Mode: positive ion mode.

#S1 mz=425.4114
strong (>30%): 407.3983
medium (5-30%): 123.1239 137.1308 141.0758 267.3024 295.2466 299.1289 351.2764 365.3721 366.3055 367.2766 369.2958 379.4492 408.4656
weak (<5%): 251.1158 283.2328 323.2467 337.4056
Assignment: Ranked ion formulas (unconfirmed): C26H53N2O2+ (score 0.38, explains 16%). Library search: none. RT 40.1 min.

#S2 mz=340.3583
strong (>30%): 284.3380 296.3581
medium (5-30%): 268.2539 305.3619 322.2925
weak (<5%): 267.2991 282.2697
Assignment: Ion formula probably C22H46NO+. A better scan would help confirm this. Some main peaks are unassigned, so the spectrum may be mixed. RT 40.2 min.

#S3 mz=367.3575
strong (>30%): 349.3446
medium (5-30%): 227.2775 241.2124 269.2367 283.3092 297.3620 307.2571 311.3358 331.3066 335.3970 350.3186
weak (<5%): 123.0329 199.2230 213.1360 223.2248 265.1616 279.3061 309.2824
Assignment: Tentatively the lipid FA 24:1 (C24H46O2, [M+H]+). RT 40.2 min.
Annotated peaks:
  349.3446 C24H45O+ (loss of H2O)

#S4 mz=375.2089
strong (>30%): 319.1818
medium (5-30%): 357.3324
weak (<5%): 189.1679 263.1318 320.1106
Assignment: Ranked ion formulas (unconfirmed): C21H31N2O2S+ (score 0.27, explains 52%). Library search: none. RT 40.3 min.

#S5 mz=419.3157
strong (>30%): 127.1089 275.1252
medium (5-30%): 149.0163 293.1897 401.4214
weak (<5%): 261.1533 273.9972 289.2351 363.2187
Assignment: Composition C26H43O4+; not identified further. A better scan would help confirm this. Some main peaks are unassigned, so the spectrum may be mixed. RT 40.4 min.

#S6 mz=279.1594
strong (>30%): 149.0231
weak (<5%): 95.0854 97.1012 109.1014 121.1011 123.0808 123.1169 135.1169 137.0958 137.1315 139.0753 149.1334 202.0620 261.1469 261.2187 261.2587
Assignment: Ion C16H23O4+, likely [M+H]+ of C16H22O4; structure open. RT 40.5 min.
Possible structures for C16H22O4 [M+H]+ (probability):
  Dibutyl phthalate, CCCCOC(=O)c1ccccc1C(=O)OCCCC: 30%
  Diisobutyl phthalate, CC(C)COC(=O)c1ccccc1C(=O)OCC(C)C: 7%
  MEHP, CCCCC(CC)COC(=O)c1ccccc1C(=O)O: 5%
  other: 58%
Annotated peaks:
  95.0854 C7H11+
  109.1014 C8H13+
  123.1169 C9H15+
  149.0231 C8H5O3+

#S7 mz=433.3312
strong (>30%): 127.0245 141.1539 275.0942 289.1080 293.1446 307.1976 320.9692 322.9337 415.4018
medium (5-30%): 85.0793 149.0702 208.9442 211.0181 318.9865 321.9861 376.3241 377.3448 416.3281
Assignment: Ion formula probably C27H45O4+. A better scan would help confirm this. Some main peaks are unassigned, so the spectrum may be mixed. RT 40.6 min.

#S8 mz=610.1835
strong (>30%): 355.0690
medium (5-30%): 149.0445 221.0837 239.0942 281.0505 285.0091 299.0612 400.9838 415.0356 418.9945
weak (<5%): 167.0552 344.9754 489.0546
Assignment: Reads as siloxane background ion. RT 40.7 min.

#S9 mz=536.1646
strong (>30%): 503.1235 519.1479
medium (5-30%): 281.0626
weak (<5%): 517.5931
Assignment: Reads as siloxane background ion. A better scan would help confirm this. RT 40.8 min.

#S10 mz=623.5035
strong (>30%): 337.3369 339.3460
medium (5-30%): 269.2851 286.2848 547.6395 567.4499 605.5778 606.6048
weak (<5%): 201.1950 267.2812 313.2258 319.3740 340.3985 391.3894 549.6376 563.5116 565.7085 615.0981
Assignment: Composition C41H67O4+; not identified further. A better scan would help confirm this. Some main peaks are unassigned, so the spectrum may be mixed. RT 40.9 min.

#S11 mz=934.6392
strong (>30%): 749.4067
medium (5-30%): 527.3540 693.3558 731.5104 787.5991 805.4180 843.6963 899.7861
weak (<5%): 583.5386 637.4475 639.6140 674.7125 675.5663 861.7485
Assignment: Ion formula probably C56H88NO10+. A better scan would help confirm this. RT 41.1 min.

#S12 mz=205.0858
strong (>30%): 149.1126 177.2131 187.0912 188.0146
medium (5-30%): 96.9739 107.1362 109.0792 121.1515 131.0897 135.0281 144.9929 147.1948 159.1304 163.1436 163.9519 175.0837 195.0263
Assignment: Composition C12H13O3+; not identified further. A better scan would help confirm this. Some main peaks are unassigned, so the spectrum may be mixed. RT 41.1 min.

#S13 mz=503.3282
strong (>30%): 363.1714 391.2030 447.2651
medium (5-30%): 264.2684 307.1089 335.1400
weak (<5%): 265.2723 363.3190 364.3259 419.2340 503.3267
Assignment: Tentatively bis(2,4-ditert-butylphenyl) ethyl phosphate, CCOP(=O)(Oc1ccc(C(C)(C)C)cc1C(C)(C)C)Oc1ccc(C(C)(C)C)cc1C(C)(C)C or a related isomer (C30H47O4P, [M+H]+). RT 41.2 min.
Possible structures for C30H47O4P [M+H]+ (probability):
  bis(2,4-ditert-butylphenyl) ethyl phosphate, CCOP(=O)(Oc1ccc(C(C)(C)C)cc1C(C)(C)C)Oc1ccc(C(C)(C)C)cc1C(C)(C)C: 47%
  other: 53%
Annotated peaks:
  307.1089 C16H20O4P+
  335.1400 C18H24O4P+
  363.1714 C20H28O4P+
  391.2030 C22H32O4P+
  447.2651 C26H40O4P+ (loss of C4H8)
  503.3267 C30H48O4P+ precursor

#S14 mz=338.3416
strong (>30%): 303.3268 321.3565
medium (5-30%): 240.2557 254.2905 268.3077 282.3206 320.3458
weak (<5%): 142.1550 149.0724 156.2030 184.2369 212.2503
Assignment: Ion formula probably C22H44NO+. A better scan would help confirm this. Some main peaks are unassigned, so the spectrum may be mixed. RT 41.3 min.

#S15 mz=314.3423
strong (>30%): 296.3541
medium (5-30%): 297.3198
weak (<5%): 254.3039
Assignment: Ion formula probably C20H44NO+. RT 41.4 min.

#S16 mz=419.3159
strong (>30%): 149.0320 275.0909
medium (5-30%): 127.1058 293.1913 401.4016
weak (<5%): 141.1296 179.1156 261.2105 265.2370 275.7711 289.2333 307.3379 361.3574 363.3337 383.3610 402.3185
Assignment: Composition C26H43O4+; not identified further. A better scan would help confirm this. Some main peaks are unassigned, so the spectrum may be mixed. RT 41.5 min.

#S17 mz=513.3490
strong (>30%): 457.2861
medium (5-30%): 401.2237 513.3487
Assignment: Ion formula probably C32H50O3P+. RT 41.5 min.
Possible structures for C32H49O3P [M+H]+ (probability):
  CC(C)COp1oc2c(C(C)(C)C)cc(C(C)(C)C)cc2c2cc(C(C)(C)C)cc(C(C)(C)C)c2o1: 12%
  CCCCOp1oc2c(C(C)(C)C)cc(C(C)(C)C)cc2c2cc(C(C)(C)C)cc(C(C)(C)C)c2o1 (in silico): 8%
  CC(C)COp1oc2c(CC(C)C)cc(CC(C)C)cc2c2cc(CC(C)C)cc(CC(C)C)c2o1: 4%
  other: 76%
Annotated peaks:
  401.2237 C24H34O3P+
  457.2861 C28H42O3P+ (loss of C4H8)
  513.3487 C32H50O3P+ precursor

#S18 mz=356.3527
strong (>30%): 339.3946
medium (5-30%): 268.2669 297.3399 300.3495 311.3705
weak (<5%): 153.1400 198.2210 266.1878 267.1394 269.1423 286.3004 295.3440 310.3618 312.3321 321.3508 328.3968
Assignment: Composition C22H46NO2+; not identified further. Some main peaks are unassigned, so the spectrum may be mixed. RT 41.5 min.

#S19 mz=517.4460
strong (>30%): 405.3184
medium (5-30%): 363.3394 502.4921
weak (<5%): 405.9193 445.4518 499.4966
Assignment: Ranked ion formulas (unconfirmed): C30H61O6+ (score 0.39, explains 38%). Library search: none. RT 41.6 min.

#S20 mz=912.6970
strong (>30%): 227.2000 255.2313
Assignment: Ion C48H98NO14+, likely [M+NH4]+ of C48H94O14; structure open. Likely class: Glycerolipids. RT 41.7 min.
Possible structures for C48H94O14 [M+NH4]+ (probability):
  CCCCCCCCCCCCCC(=O)OCCOCCOCCOCCOCCOCCOCCOCCOCCOCCOCCOC(=O)CCCCCCCCCCC (in silico): 23%
  other: 77%
Annotated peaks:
  227.2000 C14H27O2+
  255.2313 C16H31O2+

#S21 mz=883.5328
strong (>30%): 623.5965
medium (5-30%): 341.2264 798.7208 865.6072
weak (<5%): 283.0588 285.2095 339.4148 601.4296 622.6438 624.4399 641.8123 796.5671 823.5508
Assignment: Composition C47H80O13P+; not identified further. A better scan would help confirm this. Some main peaks are unassigned, so the spectrum may be mixed. RT 41.8 min.

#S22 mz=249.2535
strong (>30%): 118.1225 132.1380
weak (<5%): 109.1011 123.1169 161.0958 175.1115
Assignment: Low-mass fragments fit 132.1380 C7H18NO+, 118.1225 C6H16NO+. No confident formula. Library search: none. RT 41.8 min.

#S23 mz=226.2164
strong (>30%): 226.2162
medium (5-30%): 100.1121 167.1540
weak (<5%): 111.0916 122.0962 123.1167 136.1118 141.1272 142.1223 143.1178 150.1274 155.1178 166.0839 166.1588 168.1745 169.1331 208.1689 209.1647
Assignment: Ion formula probably C14H28NO+. The call may need more than this one scan. RT 41.8 min.
Annotated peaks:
  100.1121 C6H14N+
  123.1167 C9H15+
  141.1272 C9H17O+ (loss of C5H11N)
  166.1588 C11H20N+ (loss of C3H8O)
  168.1745 C11H22N+ (loss of C3H6O)
  226.2162 C14H28NO+ precursor

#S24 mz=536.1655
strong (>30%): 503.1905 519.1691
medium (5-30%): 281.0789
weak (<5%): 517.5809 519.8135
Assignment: Reads as siloxane background ion. A better scan would help confirm this. RT 41.9 min.

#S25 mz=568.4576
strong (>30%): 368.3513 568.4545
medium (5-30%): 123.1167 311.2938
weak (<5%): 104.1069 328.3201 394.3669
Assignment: Ion C33H62NO6+, likely [M+H]+ of C33H61NO6; structure open. RT 41.9 min.
Possible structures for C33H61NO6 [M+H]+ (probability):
  CCCCCCCCCCCCCCCCCC(=O)OCCN1C(C)(C)CC(OC(=O)CCC(=O)O)CC1(C)C (in silico): 21%
  other: 79%
Annotated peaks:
  104.1069 C5H14NO+
  123.1167 C9H15+
  311.2938 C20H39O2+
  328.3201 C20H42NO2+
  368.3513 C23H46NO2+
  394.3669 C25H48NO2+
  568.4545 C33H62NO6+ precursor

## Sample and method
Species: Homo sapiens
MS platform: LTQ Orbitrap Velos
Study design: Lipidomics of primary human lung fibroblasts infected with recombinant MERS coronavirus (icMERS-CoV) or mock-infected, sampled over a 0 to 48 h time course. The design aims to capture host lipid responses to infection.
This injection: method: lipidomics LC-MS/MS, HSST3 column, positive mode; treatment: icMERS-CoV infection; material: primary lung fibroblasts; time: 48 h
Title: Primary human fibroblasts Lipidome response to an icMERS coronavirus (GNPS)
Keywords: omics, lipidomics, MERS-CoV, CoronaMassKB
